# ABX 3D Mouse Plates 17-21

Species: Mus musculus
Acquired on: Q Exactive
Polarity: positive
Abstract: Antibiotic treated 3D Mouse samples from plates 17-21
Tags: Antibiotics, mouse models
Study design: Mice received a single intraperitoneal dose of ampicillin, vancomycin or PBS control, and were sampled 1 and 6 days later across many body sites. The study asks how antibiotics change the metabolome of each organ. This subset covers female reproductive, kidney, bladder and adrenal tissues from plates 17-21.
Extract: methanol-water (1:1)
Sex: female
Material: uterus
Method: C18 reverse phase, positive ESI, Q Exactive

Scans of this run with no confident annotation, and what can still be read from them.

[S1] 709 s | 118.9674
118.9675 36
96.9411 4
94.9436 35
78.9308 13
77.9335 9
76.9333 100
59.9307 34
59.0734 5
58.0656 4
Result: Reads as inorganic or metal-containing ion.

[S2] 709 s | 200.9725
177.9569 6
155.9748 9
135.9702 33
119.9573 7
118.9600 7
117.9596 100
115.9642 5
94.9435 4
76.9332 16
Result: Reads as inorganic or metal-containing ion.

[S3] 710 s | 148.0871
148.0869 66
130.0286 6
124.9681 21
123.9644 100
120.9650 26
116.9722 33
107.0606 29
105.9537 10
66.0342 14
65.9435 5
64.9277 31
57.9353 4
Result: Tentative composition C8H10N3+. Much of the strong signal is not assigned to this ion.

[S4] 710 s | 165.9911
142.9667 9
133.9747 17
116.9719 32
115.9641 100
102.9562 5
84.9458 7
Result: Reads as inorganic or metal-containing ion.

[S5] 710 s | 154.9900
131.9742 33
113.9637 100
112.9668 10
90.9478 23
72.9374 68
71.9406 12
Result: Reads as inorganic or metal-containing ion.

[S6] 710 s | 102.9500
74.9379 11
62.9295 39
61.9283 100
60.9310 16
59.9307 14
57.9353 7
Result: Reads as inorganic or metal-containing ion.

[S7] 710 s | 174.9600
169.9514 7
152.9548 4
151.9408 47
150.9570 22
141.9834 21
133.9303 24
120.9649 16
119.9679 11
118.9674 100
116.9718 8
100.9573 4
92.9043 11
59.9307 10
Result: Reads as inorganic or metal-containing ion.

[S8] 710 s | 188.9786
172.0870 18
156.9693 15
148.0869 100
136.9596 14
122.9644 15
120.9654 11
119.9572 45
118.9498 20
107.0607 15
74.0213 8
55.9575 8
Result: Reads as inorganic or metal-containing ion. A better scan would help confirm this.
